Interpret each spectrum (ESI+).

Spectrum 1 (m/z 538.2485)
60.045 91 C2H6NO+
67.055 149 C5H7+
70.066 873 C4H8N+
79.055 432 C6H7+
81.071 351 C6H9+
86.097 999 C5H12N+
88.040 93 C3H6NO2+
91.055 170 C7H7+
93.071 519 C7H9+
95.050 94 C6H7O+
95.086 113 C7H11+
105.071 388 C8H9+
107.050 340 C7H7O+
107.086 105 C8H11+
117.071 164 C9H9+
119.086 103 C9H11+
121.102 448 C9H13+
122.028 121 C3H8NO2S+
129.071 259 C10H9+
131.086 390 C10H11+
133.101 127 C10H13+
143.086 143 C11H11+
145.101 96 C11H13+
149.097 420 C10H13O+
155.086 134 C12H11+
169.102 167 C13H13+
171.081 88 C12H11O+
179.085 92 C14H11+
197.096 104 C14H13O+
363.198 103 C24H27O3+
381.206 101
412.412 85
481.281 174
502.227 515 C27H36NO6S+
520.237 92
536.388 81
Best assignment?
Likely formula C27H39NO8S ([M+H]+, ion C27H40NO8S+). Confidence 0.81. RT = 10.3 min

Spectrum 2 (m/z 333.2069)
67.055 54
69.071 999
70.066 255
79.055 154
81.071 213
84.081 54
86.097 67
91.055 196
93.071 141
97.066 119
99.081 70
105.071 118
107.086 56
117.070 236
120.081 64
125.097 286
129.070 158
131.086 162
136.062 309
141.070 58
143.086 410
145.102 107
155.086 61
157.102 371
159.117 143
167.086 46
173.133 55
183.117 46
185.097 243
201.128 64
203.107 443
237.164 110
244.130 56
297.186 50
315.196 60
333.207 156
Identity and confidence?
Small ions: 173.133 C13H17+, 159.117 C12H15+, 157.102 C12H13+, 145.102 C11H13+, 143.086 C11H11+, 141.070 C11H9+, 131.086 C10H11+, 129.070 C10H9+, 125.097 C8H13O+, 120.081 C8H10N+, 117.070 C9H9+, 107.086 C8H11+, 105.071 C8H9+, 99.081 C6H11O+, 97.066 C6H9O+, 91.055 C7H7+, 84.081 C5H10N+, 81.071 C6H9+, 79.055 C6H7+. RT = 10.3 min

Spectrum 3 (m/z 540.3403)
67.055 624 C5H7+
70.066 639 C4H8N+
79.055 554 C6H7+
81.034 261 C5H5O+
81.071 828 C6H9+
91.055 534 C7H7+
93.071 636 C7H9+
95.086 646 C7H11+
105.070 557 C8H9+
107.086 434 C8H11+
117.070 639 C9H9+
119.086 340 C9H11+
121.102 399 C9H13+
122.028 470
129.070 764 C10H9+
131.086 999 C10H11+
133.102 409 C10H13+
143.086 578 C11H11+
145.102 417 C11H13+
149.133 252 C11H17+
155.086 469 C12H11+
157.102 479 C12H13+
167.086 303 C13H11+
169.102 354 C13H13+
171.117 265 C13H15+
181.102 471 C14H13+
183.150 265 C10H19N2O+
211.146 255 C11H19N2O2+
213.164 368 C16H21+
237.164 306 C18H21+
255.175 289 C18H23O+
365.212 536
383.222 750
427.257 258 C20H35N4O6+
504.242 611
522.253 357
Which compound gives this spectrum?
Likely formula C26H45N5O7 ([M+H]+, ion C26H46N5O7+). This scan alone may not settle the call. Confidence 0.91. RT = 10.3 min.
Structure candidates for C26H45N5O7 [M+H]+, most likely first: CCC(C)C(N)C(=O)N1CCCC1C(=O)N1CCCC1C(=O)NC(CC(C)C)C(=O)NC(C(=O)O)C(C)O 0.06; CCC(C)C(N)C(=O)N1CCCC1C(=O)N1CCCC1C(=O)NC(C(=O)NC(C(=O)O)C(C)O)C(C)CC (in silico) 0.04; none of these 0.90

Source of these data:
Species: Bacillus amyloliquefaciens
Acquired on: Q Exactive
Preparation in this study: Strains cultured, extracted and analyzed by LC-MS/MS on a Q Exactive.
Sample metadata: strain: GZYCT-4
Study: Tiny Earth JGI strains Batch 1
Keywords: Tiny Earth, JGI, Antibiotic Discovery
